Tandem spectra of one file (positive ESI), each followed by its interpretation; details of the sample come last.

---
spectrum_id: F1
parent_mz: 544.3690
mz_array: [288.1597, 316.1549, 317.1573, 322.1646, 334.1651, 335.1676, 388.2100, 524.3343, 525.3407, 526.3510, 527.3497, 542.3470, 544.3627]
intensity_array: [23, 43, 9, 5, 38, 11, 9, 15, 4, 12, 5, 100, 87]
Neutral losses: H2O to 526.3510. Candidate ion formulas, none certain: C32H50NO6+ (score 0.65, explains 81%). If C32H50NO6+: peaks explained: 526.3510 C32H48NO5+, 388.2100 C22H30NO5+, 334.1651 C18H24NO5+, 322.1646 C17H24NO5+, 316.1549 C18H22NO4+, 288.1597 C17H22NO3+. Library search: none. Retention time: 406 s.

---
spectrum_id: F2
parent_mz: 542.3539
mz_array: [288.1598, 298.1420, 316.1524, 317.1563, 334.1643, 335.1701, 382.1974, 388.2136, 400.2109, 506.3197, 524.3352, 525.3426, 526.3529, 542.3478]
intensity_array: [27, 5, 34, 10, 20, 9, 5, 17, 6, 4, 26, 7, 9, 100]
Tentative composition C32H48NO6+. Estimated probability 0.67. Retention time: 410 s.
Annotated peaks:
288.1598 C17H22NO3+
298.1420 C18H20NO3+
316.1524 C18H22NO4+
334.1643 C18H24NO5+
388.2136 C22H30NO5+
400.2109 C23H30NO5+
524.3352 C32H46NO5+ (loss of H2O)
525.3426 C32H47NO5+•
542.3478 precursor

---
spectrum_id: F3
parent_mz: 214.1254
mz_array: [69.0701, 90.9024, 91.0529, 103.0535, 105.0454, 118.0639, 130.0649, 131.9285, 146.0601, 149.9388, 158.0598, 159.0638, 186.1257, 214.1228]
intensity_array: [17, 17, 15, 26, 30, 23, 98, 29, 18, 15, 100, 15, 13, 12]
Ion C14H16NO+, likely [M+H]+ of C14H15NO; structure open. Estimated probability 0.86. Retention time: 411 s.
Annotated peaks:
69.0701 C5H9+
103.0535 C8H7+
118.0639 C8H8N+ (loss of C6H8O)
130.0649 C9H8N+ (loss of C5H8O)
146.0601 C9H8NO+ (loss of C5H8)
158.0598 C10H8NO+ (loss of C4H8)
214.1228 precursor
Ranked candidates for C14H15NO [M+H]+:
0.18 6-(3-methylbut-2-enyl)-1H-indole-3-carbaldehyde, CC(C)=CCc1ccc2c(C=O)c[nH]c2c1
0.03 CC(C)=CCc1ccc2[nH]cc(C=O)c2c1 (in silico)
0.79 none of these

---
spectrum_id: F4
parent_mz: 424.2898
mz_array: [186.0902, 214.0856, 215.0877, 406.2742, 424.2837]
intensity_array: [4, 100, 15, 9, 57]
Ion C27H38NO3+, likely [M+H]+ of C27H37NO3; structure open. Estimated probability 0.81. Retention time: 414 s.
Annotated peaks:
186.0902 C12H12NO+
214.0856 C13H12NO2+
406.2742 C27H36NO2+ (loss of H2O)
424.2837 precursor

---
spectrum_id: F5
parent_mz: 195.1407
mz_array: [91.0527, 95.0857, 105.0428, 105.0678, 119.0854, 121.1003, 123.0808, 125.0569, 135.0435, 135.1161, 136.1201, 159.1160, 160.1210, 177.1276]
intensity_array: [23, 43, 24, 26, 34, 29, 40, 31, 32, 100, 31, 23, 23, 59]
Neutral losses: H2O to 177.1276. No confident formula. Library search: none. Retention time: 423 s.

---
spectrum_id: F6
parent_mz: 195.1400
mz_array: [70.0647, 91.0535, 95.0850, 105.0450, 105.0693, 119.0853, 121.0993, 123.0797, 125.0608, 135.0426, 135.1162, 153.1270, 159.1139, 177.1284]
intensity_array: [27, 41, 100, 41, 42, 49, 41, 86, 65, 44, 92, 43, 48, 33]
Neutral losses: H2O to 177.1284, C2H2O to 153.1270, C2H4O2 to 135.1162. No confident formula. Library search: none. Retention time: 429 s.

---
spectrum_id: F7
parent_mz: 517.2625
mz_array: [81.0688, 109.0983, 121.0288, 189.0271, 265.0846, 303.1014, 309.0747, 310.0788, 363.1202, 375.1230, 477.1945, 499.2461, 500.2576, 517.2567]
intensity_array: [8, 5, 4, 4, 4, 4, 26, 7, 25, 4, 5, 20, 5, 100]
Neutral losses: H2O to 499.2461. No confident formula. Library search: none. Retention time: 433 s.

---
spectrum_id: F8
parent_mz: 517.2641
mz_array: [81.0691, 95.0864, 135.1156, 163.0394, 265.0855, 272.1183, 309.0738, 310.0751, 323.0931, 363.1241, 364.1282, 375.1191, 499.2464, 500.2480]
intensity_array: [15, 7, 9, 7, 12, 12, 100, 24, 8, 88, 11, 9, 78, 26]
Neutral losses: H2O to 499.2464. Fragments with one fitting formula: 95.0864 C7H11+, 81.0691 C6H9+. No confident formula. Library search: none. Retention time: 434 s.

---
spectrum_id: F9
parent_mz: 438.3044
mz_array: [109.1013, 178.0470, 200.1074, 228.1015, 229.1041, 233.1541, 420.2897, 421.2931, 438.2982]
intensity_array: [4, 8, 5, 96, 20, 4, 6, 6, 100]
Tentative composition C28H40NO3+. Estimated probability 0.58. Retention time: 436 s.
Annotated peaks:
109.1013 C8H13+
200.1074 C13H14NO+
228.1015 C14H14NO2+
233.1541 C15H21O2+
420.2897 C28H38NO2+ (loss of H2O)
438.2982 precursor
Ranked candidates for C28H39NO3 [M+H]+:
0.20 Sambutoxin A, CCC(C)CC(C)C=C(C)C1OC(c2c(O)c(-c3ccccc3)cn(C)c2=O)CCC1C
0.80 none of these

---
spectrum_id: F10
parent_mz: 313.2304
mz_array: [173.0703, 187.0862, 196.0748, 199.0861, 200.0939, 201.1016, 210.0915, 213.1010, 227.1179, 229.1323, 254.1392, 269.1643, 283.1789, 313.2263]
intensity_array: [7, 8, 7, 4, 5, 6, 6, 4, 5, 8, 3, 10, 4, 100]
Tentative composition C20H29N2O+. Estimated probability 0.51. Retention time: 449 s.
Annotated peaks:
173.0703 C10H9N2O+
187.0862 C11H11N2O+
199.0861 C12H11N2O+
200.0939 C12H12N2O+•
201.1016 C12H13N2O+
213.1010 C13H13N2O+
227.1179 C14H15N2O+ (loss of C6H14)
229.1323 C14H17N2O+ (loss of C6H12)
269.1643 C17H21N2O+ (loss of C3H8)
283.1789 C18H23N2O+ (loss of C2H6)
313.2263 precursor

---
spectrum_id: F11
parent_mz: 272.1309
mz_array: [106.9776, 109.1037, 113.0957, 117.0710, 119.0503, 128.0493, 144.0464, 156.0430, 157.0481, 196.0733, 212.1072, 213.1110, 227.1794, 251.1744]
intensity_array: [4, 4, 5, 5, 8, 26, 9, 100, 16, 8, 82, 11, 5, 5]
Ion C16H18NO3+, likely [M+H]+ of C16H17NO3; structure open. Estimated probability 0.72. Retention time: 450 s.
Annotated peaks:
113.0957 C7H13O+
128.0493 C9H6N+
156.0430 C10H6NO+
212.1072 C14H14NO+ (loss of C2H4O2)

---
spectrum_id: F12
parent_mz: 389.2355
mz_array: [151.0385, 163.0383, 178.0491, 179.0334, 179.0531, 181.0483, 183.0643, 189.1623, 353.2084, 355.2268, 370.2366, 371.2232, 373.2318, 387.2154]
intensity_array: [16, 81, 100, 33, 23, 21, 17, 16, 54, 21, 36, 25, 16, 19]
Ion C23H33O5+, likely [M+H]+ of C23H32O5; structure open. Retention time: 451 s.

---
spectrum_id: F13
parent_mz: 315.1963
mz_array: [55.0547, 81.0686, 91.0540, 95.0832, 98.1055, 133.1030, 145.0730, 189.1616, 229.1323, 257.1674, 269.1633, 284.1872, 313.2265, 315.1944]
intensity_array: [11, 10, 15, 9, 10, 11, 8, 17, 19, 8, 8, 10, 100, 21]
The ion is C18H28NaO3+. This ion alone may not settle the call. Some main peaks are unassigned, so the spectrum may be mixed. Retention time: 458 s.

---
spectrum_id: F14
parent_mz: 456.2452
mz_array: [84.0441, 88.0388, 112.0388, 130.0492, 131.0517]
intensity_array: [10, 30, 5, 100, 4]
Candidate ion formulas, none certain: C23H38NO6S+ (score 0.58, explains 86%). If C23H38NO6S+: assigned ions: 130.0492 C5H8NO3+, 112.0388 C5H6NO2+, 88.0388 C3H6NO2+, 84.0441 C4H6NO+. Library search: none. Retention time: 460 s.

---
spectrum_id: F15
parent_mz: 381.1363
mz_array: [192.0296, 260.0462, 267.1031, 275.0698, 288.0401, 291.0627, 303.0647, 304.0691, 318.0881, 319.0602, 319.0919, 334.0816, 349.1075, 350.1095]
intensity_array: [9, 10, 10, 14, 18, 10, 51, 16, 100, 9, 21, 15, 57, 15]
Tentative composition C22H21O6+. Estimated probability 0.58. Retention time: 462 s.
Annotated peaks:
275.0698 C18H11O3+
291.0627 C18H11O4+ (loss of C4H10O2)
303.0647 C19H11O4+ (loss of C3H10O2)
318.0881 C20H14O4+•
319.0602 C19H11O5+ (loss of C3H10O)
334.0816 C20H14O5+•
349.1075 C21H17O5+ (loss of CH4O)

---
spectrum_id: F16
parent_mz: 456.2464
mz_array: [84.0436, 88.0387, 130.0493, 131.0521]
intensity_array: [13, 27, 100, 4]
Candidate ion formulas, none certain: C23H38NO6S+ (score 0.59, explains 100%). If right, neutral C23H37NO6S, [M+H]+. If C23H38NO6S+: peaks explained: 130.0493 C5H8NO3+, 88.0387 C3H6NO2+, 84.0436 C4H6NO+. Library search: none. Retention time: 465 s.

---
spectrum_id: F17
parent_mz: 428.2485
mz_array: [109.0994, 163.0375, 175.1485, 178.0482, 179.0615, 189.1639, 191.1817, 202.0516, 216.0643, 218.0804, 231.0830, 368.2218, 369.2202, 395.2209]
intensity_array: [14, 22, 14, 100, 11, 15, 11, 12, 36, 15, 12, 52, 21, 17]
Tentatively Stachybomycin E, CC(=O)OC1CCC2(C)C(CCC(C)C23Cc2c(O)cc4c(c2O3)CN=C4O)C1(C)C or a related isomer (C25H33NO5, [M+H]+). Estimated probability 0.54. Retention time: 469 s.
Annotated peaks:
163.0375 C9H7O3+
175.1485 C13H19+
178.0482 C9H8NO3+
189.1639 C14H21+
216.0643 C12H10NO3+
218.0804 C12H12NO3+
368.2218 C23H30NO3+ (loss of C2H4O2)
Ranked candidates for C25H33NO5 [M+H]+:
0.06 Stachybomycin E, CC(=O)OC1CCC2(C)C(CCC(C)C23Cc2c(O)cc4c(c2O3)CN=C4O)C1(C)C
0.04 Acetylstachyflin, CC(=O)OC1CCC23Oc4c(c(O)cc5c4CN=C5O)CC2(C)C(C)CCC3C1(C)C
0.90 none of these

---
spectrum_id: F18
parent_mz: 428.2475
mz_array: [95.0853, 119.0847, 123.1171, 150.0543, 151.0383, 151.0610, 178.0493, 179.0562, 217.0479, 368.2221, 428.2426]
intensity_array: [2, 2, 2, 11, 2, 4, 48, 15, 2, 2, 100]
Tentatively Stachybomycin E, CC(=O)OC1CCC2(C)C(CCC(C)C23Cc2c(O)cc4c(c2O3)CN=C4O)C1(C)C or a related isomer (C25H33NO5, [M+H]+). Estimated probability 0.63. Retention time: 474 s.
Annotated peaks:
95.0853 C7H11+
119.0847 C9H11+
123.1171 C9H15+
150.0543 C8H8NO2+
151.0383 C8H7O3+
178.0493 C9H8NO3+
179.0562 C9H9NO3+•
217.0479 C12H9O4+
368.2221 C23H30NO3+ (loss of C2H4O2)
428.2426 precursor

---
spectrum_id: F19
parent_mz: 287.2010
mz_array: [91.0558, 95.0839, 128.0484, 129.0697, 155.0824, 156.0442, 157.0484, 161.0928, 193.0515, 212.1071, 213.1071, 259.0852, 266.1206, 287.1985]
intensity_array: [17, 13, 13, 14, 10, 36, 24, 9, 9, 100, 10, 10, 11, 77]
The ion is C17H28NaO2+. This ion alone may not settle the call. Some main peaks are unassigned, so the spectrum may be mixed. Retention time: 477 s.

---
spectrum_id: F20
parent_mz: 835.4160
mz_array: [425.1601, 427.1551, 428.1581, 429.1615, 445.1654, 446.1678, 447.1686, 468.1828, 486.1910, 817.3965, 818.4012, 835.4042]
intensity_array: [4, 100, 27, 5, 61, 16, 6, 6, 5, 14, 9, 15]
Tentative composition C41H64NaO16+. Estimated probability 0.51. Retention time: 484 s.
Annotated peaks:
817.3965 C41H62NaO15+ (loss of H2O)
835.4042 precursor

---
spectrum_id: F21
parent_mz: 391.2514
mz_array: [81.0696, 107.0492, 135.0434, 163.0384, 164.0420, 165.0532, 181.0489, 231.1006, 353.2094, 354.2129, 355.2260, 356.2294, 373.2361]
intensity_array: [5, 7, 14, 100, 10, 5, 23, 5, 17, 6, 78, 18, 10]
Ion C23H35O5+, likely [M+H]+ of C23H34O5; structure open. Estimated probability 0.86. Retention time: 485 s.
Annotated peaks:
81.0696 C6H9+
107.0492 C7H7O+
135.0434 C8H7O2+
163.0384 C9H7O3+
165.0532 C9H9O3+
181.0489 C9H9O4+
231.1006 C14H15O3+
355.2260 C23H31O3+ (loss of 2 H2O)
373.2361 C23H33O4+ (loss of H2O)
Ranked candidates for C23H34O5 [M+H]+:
0.11 Parvisporin, CC(=CCc1c(O)cc(CO)c(C=O)c1O)CCC=C(C)CCCC(C)(C)O
0.06 CC(=CCc1c(O)cc(C)c(C(=O)O)c1O)CCC1(C)C(C)CCC(O)C1C
0.04 Grifolinol, CC(C)=CCCC(C)(O)CCCC(C)=CCc1c(O)cc(C)c(C(=O)O)c1O
0.79 none of these

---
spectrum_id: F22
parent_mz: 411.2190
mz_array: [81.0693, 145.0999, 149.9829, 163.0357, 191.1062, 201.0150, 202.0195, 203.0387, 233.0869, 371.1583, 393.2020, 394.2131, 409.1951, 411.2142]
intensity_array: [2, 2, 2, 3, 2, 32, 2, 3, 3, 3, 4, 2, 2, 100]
Tentative composition C23H32NaO5+. Estimated probability 0.78. Retention time: 496 s.
Annotated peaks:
81.0693 C6H9+
145.0999 C11H13+
163.0357 C7H8NaO3+
191.1062 C12H15O2+
201.0150 C9H6NaO4+
393.2020 C23H30NaO4+ (loss of H2O)
411.2142 precursor

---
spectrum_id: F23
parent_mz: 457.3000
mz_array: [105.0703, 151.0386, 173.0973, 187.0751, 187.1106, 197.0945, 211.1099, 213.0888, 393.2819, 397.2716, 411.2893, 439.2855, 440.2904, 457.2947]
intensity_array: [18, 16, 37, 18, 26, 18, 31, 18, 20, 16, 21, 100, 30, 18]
Tentative composition C28H41O5+. Estimated probability 0.89. Retention time: 496 s.
Annotated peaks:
105.0703 C8H9+
151.0386 C8H7O3+
187.0751 C12H11O2+
187.1106 C13H15O+
197.0945 C14H13O+
211.1099 C15H15O+
397.2716 C26H37O3+ (loss of C2H4O2)
411.2893 C27H39O3+ (loss of CH2O2)
439.2855 C28H39O4+ (loss of H2O)
457.2947 precursor

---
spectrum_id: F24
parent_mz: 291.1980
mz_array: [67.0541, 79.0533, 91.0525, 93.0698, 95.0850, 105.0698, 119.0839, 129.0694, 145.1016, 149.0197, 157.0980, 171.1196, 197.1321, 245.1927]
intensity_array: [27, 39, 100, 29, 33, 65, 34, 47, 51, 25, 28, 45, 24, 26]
The ion is C18H27O3+. Retention time: 498 s.

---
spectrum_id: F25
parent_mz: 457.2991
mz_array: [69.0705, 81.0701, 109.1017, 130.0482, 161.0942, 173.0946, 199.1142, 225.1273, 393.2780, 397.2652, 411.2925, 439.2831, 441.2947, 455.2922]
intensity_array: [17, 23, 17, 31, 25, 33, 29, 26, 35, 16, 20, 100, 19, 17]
The ion is C28H41O5+. Retention time: 499 s.

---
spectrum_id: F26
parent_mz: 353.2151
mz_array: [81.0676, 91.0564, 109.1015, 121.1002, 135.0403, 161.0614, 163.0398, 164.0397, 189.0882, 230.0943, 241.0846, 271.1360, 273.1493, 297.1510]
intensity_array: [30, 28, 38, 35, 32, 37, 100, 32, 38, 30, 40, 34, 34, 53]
Tentative composition C23H29O3+. Some main peaks are unassigned, so the spectrum may be mixed. Retention time: 511 s.

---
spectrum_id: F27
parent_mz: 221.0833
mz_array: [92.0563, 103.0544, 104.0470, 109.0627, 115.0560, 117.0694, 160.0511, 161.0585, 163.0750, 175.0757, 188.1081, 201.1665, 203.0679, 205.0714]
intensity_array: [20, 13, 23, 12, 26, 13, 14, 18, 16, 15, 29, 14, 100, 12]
The ion is C12H13O4+. Some main peaks are unassigned, so the spectrum may be mixed. Retention time: 514 s.

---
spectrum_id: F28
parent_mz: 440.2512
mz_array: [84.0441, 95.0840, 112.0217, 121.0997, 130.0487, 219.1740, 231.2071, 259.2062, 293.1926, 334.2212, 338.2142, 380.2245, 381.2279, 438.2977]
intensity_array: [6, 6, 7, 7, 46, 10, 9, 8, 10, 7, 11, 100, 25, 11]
Tentative composition C23H38NO5S+. Estimated probability 0.73. Retention time: 520 s.
Annotated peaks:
84.0441 C4H6NO+
112.0217 C5H6NS+
130.0487 C5H8NO3+
219.1740 C15H23O+
259.2062 C18H27O+
293.1926 C18H29OS+
334.2212 C20H32NOS+
338.2142 C19H32NO2S+
380.2245 C21H34NO3S+ (loss of C2H4O2)

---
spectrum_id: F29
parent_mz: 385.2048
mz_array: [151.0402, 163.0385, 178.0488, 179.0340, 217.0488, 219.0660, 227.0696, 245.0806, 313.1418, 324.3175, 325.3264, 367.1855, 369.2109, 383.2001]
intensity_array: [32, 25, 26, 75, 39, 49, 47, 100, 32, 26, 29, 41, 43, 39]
Ion C23H29O5+, likely [M+H]+ of C23H28O5; structure open. Estimated probability 0.78. Retention time: 533 s.
Annotated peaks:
163.0385 C9H7O3+
179.0340 C9H7O4+
217.0488 C12H9O4+
219.0660 C12H11O4+
227.0696 C14H11O3+
245.0806 C14H13O4+
313.1418 C19H21O4+ (loss of C4H8O)

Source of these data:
Organism or sample type: Stachybotrys
Instrument: Xevo G2 Q-Tof
Study: Stachybotrys at
Repository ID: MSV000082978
